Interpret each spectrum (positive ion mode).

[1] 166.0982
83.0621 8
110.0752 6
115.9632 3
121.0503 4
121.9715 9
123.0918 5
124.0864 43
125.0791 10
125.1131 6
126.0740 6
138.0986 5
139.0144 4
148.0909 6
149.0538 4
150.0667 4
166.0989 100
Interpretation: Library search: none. No confident formula. Neutral losses: C2H2O to 124.0864, HNCO to 123.0918. Low-mass fragments fit 124.0864 C6H10N3+, 123.0918 C7H11N2+. Observed at 805 s.

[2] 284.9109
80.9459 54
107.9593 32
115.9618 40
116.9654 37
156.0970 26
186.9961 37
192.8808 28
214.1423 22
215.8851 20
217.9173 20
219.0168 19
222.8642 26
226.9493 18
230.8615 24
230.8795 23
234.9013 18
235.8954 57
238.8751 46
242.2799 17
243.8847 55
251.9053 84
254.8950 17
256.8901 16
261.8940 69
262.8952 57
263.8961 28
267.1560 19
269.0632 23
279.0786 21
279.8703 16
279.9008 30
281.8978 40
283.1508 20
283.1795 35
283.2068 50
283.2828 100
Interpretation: Reads as inorganic or metal-containing ion. Observed at 813 s.

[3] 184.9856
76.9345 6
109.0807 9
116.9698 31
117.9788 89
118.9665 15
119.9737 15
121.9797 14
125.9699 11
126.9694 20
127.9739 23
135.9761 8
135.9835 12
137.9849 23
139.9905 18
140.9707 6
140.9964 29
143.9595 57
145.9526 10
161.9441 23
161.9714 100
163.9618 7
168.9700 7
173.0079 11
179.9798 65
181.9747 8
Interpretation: Reads as inorganic or metal-containing ion. Observed at 814 s.

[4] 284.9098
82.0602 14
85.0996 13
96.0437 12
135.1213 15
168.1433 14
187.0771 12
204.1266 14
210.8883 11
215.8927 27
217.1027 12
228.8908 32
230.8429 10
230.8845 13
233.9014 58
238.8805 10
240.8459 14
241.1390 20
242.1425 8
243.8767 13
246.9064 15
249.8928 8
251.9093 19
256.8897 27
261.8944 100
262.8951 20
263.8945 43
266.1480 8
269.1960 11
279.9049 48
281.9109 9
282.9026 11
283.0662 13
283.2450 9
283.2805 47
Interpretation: Reads as inorganic or metal-containing ion. Observed at 805 s.

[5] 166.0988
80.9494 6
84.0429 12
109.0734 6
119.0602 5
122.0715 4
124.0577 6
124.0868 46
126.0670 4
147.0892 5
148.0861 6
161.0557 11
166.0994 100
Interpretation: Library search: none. No confident formula. Low-mass fragments fit 124.0868 C6H10N3+, 122.0715 C6H8N3+, 119.0602 C7H7N2+. Observed at 808 s.

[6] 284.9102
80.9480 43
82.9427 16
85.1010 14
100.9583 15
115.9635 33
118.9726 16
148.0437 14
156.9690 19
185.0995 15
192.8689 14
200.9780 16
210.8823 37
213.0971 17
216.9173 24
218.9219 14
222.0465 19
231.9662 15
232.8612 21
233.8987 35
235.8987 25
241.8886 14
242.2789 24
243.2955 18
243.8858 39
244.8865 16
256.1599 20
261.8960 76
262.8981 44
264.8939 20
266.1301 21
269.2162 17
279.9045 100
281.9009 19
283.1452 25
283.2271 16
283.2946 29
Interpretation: Reads as inorganic or metal-containing ion. Observed at 815 s.

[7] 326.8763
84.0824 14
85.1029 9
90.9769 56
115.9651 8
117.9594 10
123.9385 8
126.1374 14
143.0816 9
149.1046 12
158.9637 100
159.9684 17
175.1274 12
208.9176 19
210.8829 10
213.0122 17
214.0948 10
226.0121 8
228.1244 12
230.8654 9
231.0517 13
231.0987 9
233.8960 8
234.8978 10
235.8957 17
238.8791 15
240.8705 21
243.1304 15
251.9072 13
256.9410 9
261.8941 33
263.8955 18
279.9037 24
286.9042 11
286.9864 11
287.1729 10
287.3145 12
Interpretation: Reads as inorganic or metal-containing ion. Observed at 818 s.

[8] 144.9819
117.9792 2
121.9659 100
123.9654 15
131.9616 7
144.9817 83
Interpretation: Reads as inorganic or metal-containing ion. Observed at 809 s.

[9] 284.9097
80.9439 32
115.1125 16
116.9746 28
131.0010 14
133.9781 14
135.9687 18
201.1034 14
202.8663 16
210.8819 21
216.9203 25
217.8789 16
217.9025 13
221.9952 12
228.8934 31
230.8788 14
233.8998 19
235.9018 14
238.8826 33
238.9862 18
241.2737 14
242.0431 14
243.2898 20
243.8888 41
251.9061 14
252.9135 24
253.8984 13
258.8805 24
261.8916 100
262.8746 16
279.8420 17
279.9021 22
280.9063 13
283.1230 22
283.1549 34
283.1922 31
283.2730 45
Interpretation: Reads as inorganic or metal-containing ion. Observed at 811 s.

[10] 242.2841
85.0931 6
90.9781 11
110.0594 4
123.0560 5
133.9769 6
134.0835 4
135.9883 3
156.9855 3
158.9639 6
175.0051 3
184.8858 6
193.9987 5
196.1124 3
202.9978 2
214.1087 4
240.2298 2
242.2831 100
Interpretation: Tentative composition C16H36N+. Observed at 806 s.

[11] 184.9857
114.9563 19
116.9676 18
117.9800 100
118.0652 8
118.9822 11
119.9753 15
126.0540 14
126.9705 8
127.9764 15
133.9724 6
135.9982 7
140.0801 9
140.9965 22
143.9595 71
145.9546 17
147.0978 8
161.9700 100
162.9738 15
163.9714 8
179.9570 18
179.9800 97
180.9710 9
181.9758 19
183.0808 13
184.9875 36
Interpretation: Reads as inorganic or metal-containing ion. Observed at 816 s.

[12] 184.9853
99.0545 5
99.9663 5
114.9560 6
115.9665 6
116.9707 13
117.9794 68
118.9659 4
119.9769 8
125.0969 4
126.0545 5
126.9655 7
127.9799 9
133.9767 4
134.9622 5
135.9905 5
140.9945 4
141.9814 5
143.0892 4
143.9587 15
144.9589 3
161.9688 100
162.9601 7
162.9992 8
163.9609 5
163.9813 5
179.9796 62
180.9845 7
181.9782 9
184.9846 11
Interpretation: Reads as inorganic or metal-containing ion. Observed at 815 s.

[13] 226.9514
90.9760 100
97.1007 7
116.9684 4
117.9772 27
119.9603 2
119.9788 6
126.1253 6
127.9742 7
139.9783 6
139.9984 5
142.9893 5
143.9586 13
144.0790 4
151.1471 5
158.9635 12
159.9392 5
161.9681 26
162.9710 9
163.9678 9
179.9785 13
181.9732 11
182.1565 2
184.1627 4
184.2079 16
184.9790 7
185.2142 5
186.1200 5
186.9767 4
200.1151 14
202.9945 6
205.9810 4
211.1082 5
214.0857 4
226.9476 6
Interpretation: Reads as inorganic or metal-containing ion. Observed at 816 s.

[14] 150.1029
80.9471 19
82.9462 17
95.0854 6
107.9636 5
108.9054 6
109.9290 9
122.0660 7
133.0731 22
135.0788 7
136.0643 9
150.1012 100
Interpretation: Composition C8H12N3+; not identified further. This scan alone may not settle the call. Observed at 818 s.

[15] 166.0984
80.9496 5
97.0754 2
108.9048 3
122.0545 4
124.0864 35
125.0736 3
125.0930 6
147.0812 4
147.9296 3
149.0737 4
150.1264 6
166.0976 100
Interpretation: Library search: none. No confident formula. Low-mass fragments fit 124.0864 C6H10N3+, 97.0754 C5H9N2+. Observed at 806 s.

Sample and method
Source: Citrus sinensis
MS platform: maXis 4G
Preparation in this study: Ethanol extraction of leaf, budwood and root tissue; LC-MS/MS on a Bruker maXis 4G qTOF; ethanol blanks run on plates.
Setting: orchard grove
Strain: Ruby Red scion
Extract: ethanol
Genotype: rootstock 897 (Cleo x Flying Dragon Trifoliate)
Health: Non-Survivor
Disease rating: 1
Material: Budwood
Title: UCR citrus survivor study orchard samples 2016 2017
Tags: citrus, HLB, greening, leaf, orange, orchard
